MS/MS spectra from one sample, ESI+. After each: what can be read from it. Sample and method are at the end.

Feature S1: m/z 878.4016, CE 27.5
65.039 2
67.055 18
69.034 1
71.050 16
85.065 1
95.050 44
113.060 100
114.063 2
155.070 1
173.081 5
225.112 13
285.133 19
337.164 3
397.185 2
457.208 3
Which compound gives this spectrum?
Small ions: 173.081 C8H13O4+, 113.060 C6H9O2+, 95.050 C6H7O+.

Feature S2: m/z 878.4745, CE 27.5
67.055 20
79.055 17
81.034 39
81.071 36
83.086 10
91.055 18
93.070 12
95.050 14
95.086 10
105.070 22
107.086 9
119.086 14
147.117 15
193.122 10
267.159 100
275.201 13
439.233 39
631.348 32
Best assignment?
Ion formula probably C42H72NO18+. The call may need more than this one scan. Estimated probability 0.54.
Assigned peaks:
  439.233 = C23H35O8+
  275.201 = C18H27O2+
  267.159 = C15H23O4+
  193.122 = C12H17O2+
  147.117 = C11H15+
  119.086 = C9H11+
  107.086 = C8H11+
  105.070 = C8H9+
  95.086 = C7H11+
  95.050 = C6H7O+
  93.070 = C7H9+
  91.055 = C7H7+
  83.086 = C6H11+
  81.071 = C6H9+
  81.034 = C5H5O+
  79.055 = C6H7+
  67.055 = C5H7+

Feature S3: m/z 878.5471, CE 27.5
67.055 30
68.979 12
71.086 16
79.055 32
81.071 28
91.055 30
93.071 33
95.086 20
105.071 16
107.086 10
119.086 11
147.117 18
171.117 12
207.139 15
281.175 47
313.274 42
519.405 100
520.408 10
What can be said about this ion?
C44H80NO16+; most likely C44H76O16 as [M+NH4]+. No structure assigned. Estimated probability 0.77.
Assigned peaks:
  519.405 = C32H55O5+
  313.274 = C19H37O3+
  281.175 = C16H25O4+
  207.139 = C13H19O2+
  171.117 = C13H15+
  147.117 = C11H15+
  119.086 = C9H11+
  107.086 = C8H11+
  105.071 = C8H9+
  95.086 = C7H11+
  93.071 = C7H9+
  91.055 = C7H7+
  81.071 = C6H9+
  79.055 = C6H7+
  71.086 = C5H11+
  67.055 = C5H7+

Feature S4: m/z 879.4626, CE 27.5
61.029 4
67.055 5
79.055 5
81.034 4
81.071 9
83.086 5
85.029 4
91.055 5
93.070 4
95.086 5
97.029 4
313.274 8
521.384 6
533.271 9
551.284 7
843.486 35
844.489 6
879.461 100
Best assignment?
Mass differences fit HCl to 843.486. Small ions: 97.029 C5H5O2+, 95.086 C7H11+, 93.070 C7H9+, 91.055 C7H7+.

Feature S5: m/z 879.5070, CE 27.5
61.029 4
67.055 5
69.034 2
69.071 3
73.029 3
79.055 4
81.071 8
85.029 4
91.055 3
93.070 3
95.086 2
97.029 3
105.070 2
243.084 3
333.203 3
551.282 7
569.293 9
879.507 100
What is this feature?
C45H76NaO15+; most likely C45H76O15 as [M+Na]+. No structure assigned. Estimated probability 0.72.
Assigned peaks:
  879.507 = precursor
  569.293 = C27H46NaO11+
  551.282 = C27H44NaO10+
  333.203 = C18H30NaO4+
  243.084 = C9H16NaO6+
  105.070 = C8H9+
  97.029 = C5H5O2+
  95.086 = C7H11+
  93.070 = C7H9+
  91.055 = C7H7+
  85.029 = C4H5O2+
  81.071 = C6H9+
  79.055 = C6H7+
  73.029 = C3H5O2+
  69.071 = C5H9+
  69.034 = C4H5O+
  67.055 = C5H7+
  61.029 = C2H5O2+

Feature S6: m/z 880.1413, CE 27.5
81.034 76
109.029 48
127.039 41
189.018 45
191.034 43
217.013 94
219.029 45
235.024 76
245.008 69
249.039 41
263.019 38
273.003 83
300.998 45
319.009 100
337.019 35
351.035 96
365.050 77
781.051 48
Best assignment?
Small ions: 127.039 C6H7O3+, 109.029 C6H5O2+.

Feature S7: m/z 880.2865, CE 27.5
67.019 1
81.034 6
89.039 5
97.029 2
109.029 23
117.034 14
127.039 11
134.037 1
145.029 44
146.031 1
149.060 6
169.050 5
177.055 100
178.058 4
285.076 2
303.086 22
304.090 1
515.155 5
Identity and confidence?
[M+NH4]+ of C40H46O21; a weak lead is COc1cc(C=CC(=O)OCC2OC(COC(C)=O)(OC3OC(COC(C)=O)C(O)C(OC(C)=O)C3OC(C)=O)C(OC(=O)C=Cc3ccc(O)c(OC)c3)C2O)ccc1O or something close to it. Likely class: Carboxylic acids and derivatives. Estimated probability 0.53.
Chance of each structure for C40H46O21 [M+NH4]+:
  COc1cc(C=CC(=O)OCC2OC(COC(C)=O)(OC3OC(COC(C)=O)C(OC(C)=O)C(O)C3OC(C)=O)C(OC(=O)C=Cc3ccc(O)c(OC)c3)C2O)ccc1O, p=0.30
  COc1cc(C=CC(=O)OCC2OC(COC(C)=O)(OC3OC(COC(C)=O)C(O)C(OC(C)=O)C3OC(C)=O)C(OC(=O)C=Cc3ccc(O)c(OC)c3)C2O)ccc1O, p=0.19
  COc1cc(C=CC(=O)OCC2OC(COC(C)=O)(OC3OC(COC(C)=O)C(OC(C)=O)C(OC(C)=O)C3O)C(OC(=O)C=Cc3ccc(O)c(OC)c3)C2O)ccc1O, p=0.09
  not listed, p=0.42
Assigned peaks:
  515.155 = C26H27O11+
  303.086 = C16H15O6+
  177.055 = C10H9O3+
  169.050 = C8H9O4+
  149.060 = C9H9O2+
  145.029 = C9H5O2+
  127.039 = C6H7O3+
  117.034 = C8H5O+
  109.029 = C6H5O2+
  89.039 = C7H5+
  81.034 = C5H5O+

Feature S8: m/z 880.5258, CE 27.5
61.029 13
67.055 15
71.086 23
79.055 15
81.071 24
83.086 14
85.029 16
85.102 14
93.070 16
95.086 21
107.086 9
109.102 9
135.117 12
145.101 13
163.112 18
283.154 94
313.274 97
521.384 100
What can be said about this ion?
C43H78NO17+; most likely C43H74O17 as [M+NH4]+. No structure assigned. Estimated probability 0.77.
Assigned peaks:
  521.384 = C31H53O6+
  313.274 = C19H37O3+
  283.154 = C15H23O5+
  163.112 = C11H15O+
  145.101 = C11H13+
  135.117 = C10H15+
  109.102 = C8H13+
  107.086 = C8H11+
  95.086 = C7H11+
  93.070 = C7H9+
  85.102 = C6H13+
  85.029 = C4H5O2+
  83.086 = C6H11+
  81.071 = C6H9+
  79.055 = C6H7+
  71.086 = C5H11+
  67.055 = C5H7+
  61.029 = C2H5O2+

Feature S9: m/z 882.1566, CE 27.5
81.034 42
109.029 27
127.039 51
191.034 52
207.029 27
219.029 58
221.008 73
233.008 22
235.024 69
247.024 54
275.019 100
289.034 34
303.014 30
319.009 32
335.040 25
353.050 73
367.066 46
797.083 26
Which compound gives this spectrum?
Small ions: 127.039 C6H7O3+, 109.029 C6H5O2+.

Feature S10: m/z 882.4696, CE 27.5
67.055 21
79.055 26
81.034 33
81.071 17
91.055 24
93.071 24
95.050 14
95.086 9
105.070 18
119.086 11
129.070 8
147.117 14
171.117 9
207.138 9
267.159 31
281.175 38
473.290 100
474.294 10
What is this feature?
Small ions: 171.117 C13H15+, 147.117 C11H15+, 129.070 C10H9+, 119.086 C9H11+, 105.070 C8H9+, 95.086 C7H11+, 95.050 C6H7O+, 93.071 C7H9+, 91.055 C7H7+.

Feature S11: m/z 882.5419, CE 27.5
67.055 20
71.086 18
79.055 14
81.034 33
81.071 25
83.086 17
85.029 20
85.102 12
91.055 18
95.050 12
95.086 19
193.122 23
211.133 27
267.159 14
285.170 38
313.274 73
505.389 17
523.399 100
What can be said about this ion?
C43H80NO17+; most likely C43H76O17 as [M+NH4]+. No structure assigned. Estimated probability 0.81.
Assigned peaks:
  523.399 = C31H55O6+
  505.389 = C31H53O5+
  313.274 = C19H37O3+
  285.170 = C15H25O5+
  267.159 = C15H23O4+
  211.133 = C12H19O3+
  193.122 = C12H17O2+
  95.086 = C7H11+
  95.050 = C6H7O+
  91.055 = C7H7+
  85.102 = C6H13+
  85.029 = C4H5O2+
  83.086 = C6H11+
  81.071 = C6H9+
  81.034 = C5H5O+
  79.055 = C6H7+
  71.086 = C5H11+
  67.055 = C5H7+

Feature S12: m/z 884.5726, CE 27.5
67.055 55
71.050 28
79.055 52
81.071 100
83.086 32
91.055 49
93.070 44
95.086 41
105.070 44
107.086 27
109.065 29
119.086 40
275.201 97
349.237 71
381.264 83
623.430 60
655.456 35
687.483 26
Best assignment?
C47H82NO14+; most likely C47H78O14 as [M+NH4]+. No structure assigned. Estimated probability 0.82.
Assigned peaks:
  687.483 = C41H67O8+
  381.264 = C22H37O5+
  349.237 = C21H33O4+
  275.201 = C18H27O2+
  119.086 = C9H11+
  109.065 = C7H9O+
  107.086 = C8H11+
  105.070 = C8H9+
  95.086 = C7H11+
  93.070 = C7H9+
  91.055 = C7H7+
  83.086 = C6H11+
  81.071 = C6H9+
  79.055 = C6H7+
  71.050 = C4H7O+
  67.055 = C5H7+

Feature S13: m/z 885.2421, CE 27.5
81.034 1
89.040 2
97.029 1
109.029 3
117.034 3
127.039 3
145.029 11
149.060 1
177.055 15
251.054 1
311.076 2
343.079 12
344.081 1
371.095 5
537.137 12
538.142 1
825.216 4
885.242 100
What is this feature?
[M+Na]+ of C40H46O21; a weak lead is COc1cc(C=CC(=O)OCC2OC(COC(C)=O)(OC3OC(COC(C)=O)C(OC(C)=O)C(OC(C)=O)C3O)C(OC(=O)C=Cc3ccc(O)c(OC)c3)C2O)ccc1O or something close to it. Likely class: Carboxylic acids and derivatives. Estimated probability 0.52.
Chance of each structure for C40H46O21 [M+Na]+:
  COc1cc(C=CC(=O)OCC2OC(COC(C)=O)(OC3OC(COC(C)=O)C(OC(C)=O)C(O)C3OC(C)=O)C(OC(=O)C=Cc3ccc(O)c(OC)c3)C2O)ccc1O, p=0.30
  COc1cc(C=CC(=O)OCC2OC(COC(C)=O)(OC3OC(COC(C)=O)C(OC(C)=O)C(OC(C)=O)C3O)C(OC(=O)C=Cc3ccc(O)c(OC)c3)C2O)ccc1O, p=0.10
  COc1cc(C=CC(=O)OCC2OC(COC(C)=O)(OC3OC(COC(C)=O)C(O)C(OC(C)=O)C3OC(C)=O)C(OC(=O)C=Cc3ccc(O)c(OC)c3)C2O)ccc1O, p=0.08
  COc1cc(C=CC(=O)OCC2OC(CO)(OC3OC(COC(C)=O)C(OC(C)=O)C(OC(C)=O)C3OC(C)=O)C(OC(=O)C=Cc3ccc(O)c(OC)c3)C2O)ccc1O, p=0.05
  not listed, p=0.47
Assigned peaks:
  885.242 = precursor
  537.137 = C26H26NaO11+
  371.095 = C14H20NaO10+
  343.079 = C16H16NaO7+
  177.055 = C10H9O3+
  149.060 = C9H9O2+
  145.029 = C9H5O2+
  127.039 = C6H7O3+
  117.034 = C8H5O+
  109.029 = C6H5O2+
  97.029 = C5H5O2+
  89.040 = C7H5+
  81.034 = C5H5O+

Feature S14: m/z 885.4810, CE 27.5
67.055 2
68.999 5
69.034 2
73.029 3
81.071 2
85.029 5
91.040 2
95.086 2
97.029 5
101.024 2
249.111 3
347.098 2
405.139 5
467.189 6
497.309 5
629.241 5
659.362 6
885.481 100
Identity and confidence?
C43H74NaO17+; most likely C43H74O17 as [M+Na]+. No structure assigned. Estimated probability 0.79.
Assigned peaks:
  885.481 = precursor
  659.362 = C31H56NaO13+
  629.241 = C27H42NaO15+
  497.309 = C25H46NaO8+
  467.189 = C21H32NaO10+
  405.139 = C17H25O11+
  347.098 = C14H19O10+
  249.111 = C12H18NaO4+
  101.024 = C4H5O3+
  97.029 = C5H5O2+
  95.086 = C7H11+
  91.040 = C3H7O3+
  85.029 = C4H5O2+
  81.071 = C6H9+
  73.029 = C3H5O2+
  69.034 = C4H5O+
  67.055 = C5H7+

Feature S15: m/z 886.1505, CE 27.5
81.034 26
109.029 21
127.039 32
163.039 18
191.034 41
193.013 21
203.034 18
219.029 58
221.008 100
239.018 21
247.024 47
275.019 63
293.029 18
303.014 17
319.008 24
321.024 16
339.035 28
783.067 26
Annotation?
Small ions: 127.039 C6H7O3+, 109.029 C6H5O2+.

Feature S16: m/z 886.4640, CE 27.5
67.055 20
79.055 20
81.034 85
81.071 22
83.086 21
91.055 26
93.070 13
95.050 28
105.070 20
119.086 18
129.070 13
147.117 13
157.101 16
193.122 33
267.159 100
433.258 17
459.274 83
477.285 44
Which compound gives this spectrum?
Small ions: 157.101 C12H13+, 147.117 C11H15+, 129.070 C10H9+, 119.086 C9H11+, 105.070 C8H9+, 95.050 C6H7O+, 93.070 C7H9+, 91.055 C7H7+.

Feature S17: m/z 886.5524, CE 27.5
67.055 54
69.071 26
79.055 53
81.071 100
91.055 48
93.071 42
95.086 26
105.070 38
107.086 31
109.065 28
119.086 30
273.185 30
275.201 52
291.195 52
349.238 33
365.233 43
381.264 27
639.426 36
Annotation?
Small ions: 119.086 C9H11+, 109.065 C7H9O+, 107.086 C8H11+, 105.070 C8H9+, 95.086 C7H11+, 93.071 C7H9+, 91.055 C7H7+.

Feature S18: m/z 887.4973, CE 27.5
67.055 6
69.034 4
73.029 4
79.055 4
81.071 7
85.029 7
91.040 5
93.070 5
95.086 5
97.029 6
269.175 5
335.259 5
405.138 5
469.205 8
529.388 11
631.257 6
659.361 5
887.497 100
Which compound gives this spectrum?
C43H76NaO17+; most likely C43H76O17 as [M+Na]+. No structure assigned. Estimated probability 0.74.
Assigned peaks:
  887.497 = precursor
  659.361 = C31H56NaO13+
  631.257 = C27H44NaO15+
  469.205 = C21H34NaO10+
  405.138 = C15H26NaO11+
  335.259 = C21H35O3+
  269.175 = C15H25O4+
  97.029 = C5H5O2+
  95.086 = C7H11+
  93.070 = C7H9+
  91.040 = C3H7O3+
  85.029 = C4H5O2+
  81.071 = C6H9+
  79.055 = C6H7+
  73.029 = C3H5O2+
  69.034 = C4H5O+
  67.055 = C5H7+

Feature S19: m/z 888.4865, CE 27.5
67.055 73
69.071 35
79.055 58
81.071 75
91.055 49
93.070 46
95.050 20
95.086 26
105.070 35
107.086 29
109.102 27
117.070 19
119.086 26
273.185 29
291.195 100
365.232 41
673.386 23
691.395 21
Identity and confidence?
Small ions: 119.086 C9H11+, 117.070 C9H9+, 109.102 C8H13+, 107.086 C8H11+, 105.070 C8H9+, 95.086 C7H11+, 95.050 C6H7O+, 93.070 C7H9+, 91.055 C7H7+.

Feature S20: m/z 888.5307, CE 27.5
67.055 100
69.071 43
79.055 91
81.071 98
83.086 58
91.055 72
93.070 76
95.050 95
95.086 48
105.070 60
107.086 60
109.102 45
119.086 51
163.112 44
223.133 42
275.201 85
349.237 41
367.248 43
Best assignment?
Small ions: 163.112 C11H15O+, 119.086 C9H11+, 109.102 C8H13+, 107.086 C8H11+, 105.070 C8H9+, 95.086 C7H11+, 95.050 C6H7O+, 93.070 C7H9+, 91.055 C7H7+.

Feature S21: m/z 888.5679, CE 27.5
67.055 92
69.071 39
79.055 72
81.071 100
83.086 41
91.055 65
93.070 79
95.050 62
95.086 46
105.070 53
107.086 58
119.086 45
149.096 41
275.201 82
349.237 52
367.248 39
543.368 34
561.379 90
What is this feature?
Small ions: 149.096 C10H13O+, 119.086 C9H11+, 107.086 C8H11+, 105.070 C8H9+, 95.086 C7H11+, 95.050 C6H7O+, 93.070 C7H9+, 91.055 C7H7+.

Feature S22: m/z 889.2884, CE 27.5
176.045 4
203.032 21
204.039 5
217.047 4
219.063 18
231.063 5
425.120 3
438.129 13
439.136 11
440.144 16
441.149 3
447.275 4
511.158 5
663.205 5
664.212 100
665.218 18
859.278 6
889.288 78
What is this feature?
C44H50NaO18+; most likely C44H50O18 as [M+Na]+. No structure assigned. Likely class: Furanoid lignans. Estimated probability 0.79.
Chance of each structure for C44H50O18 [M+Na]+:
  COc1cc(C(=O)C(CO)Oc2c(OC)cc(C3OCC4C(c5cc(OC)c(OC(CO)C(=O)c6cc(OC)c(O)c(OC)c6)c(OC)c5)OCC34)cc2OC)cc(OC)c1O (in silico), p=0.20
  not listed, p=0.80
Assigned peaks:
  889.288 = precursor
  859.278 = C43H48NaO17+ (CH2O lost)
  664.212 = C33H37NaO13+•
  663.205 = C33H36NaO13+
  511.158 = C25H28NaO10+
  440.144 = C22H25NaO8+•
  439.136 = C22H24NaO8+
  438.129 = C22H23NaO8+•
  231.063 = C11H12NaO4+
  219.063 = C10H12NaO4+
  217.047 = C10H10NaO4+
  203.032 = C9H8NaO4+

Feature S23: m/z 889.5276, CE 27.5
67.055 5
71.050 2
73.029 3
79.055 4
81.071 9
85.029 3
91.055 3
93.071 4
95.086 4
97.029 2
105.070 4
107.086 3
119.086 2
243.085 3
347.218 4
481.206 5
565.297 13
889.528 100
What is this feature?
Small ions: 119.086 C9H11+, 107.086 C8H11+, 105.070 C8H9+.

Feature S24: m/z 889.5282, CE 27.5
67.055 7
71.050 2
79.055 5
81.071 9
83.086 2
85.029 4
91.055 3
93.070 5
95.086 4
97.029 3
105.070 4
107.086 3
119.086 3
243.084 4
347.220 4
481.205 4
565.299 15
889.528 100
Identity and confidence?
Small ions: 119.086 C9H11+, 107.086 C8H11+, 105.070 C8H9+, 97.029 C5H5O2+, 95.086 C7H11+, 93.070 C7H9+, 91.055 C7H7+, 83.086 C6H11+.

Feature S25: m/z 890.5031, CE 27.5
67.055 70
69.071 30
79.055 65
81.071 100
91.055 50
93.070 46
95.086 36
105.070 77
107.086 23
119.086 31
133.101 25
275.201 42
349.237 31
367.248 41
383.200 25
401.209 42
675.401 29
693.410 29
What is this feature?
Small ions: 133.101 C10H13+, 119.086 C9H11+, 107.086 C8H11+, 105.070 C8H9+, 95.086 C7H11+, 93.070 C7H9+, 91.055 C7H7+.

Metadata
Organism listed for the study: Persicaria chinensis
Mass spectrometer: Q Exactive
Study: Reference metabolome of Persicaria chinensis, several tissues, redundant spectra removed
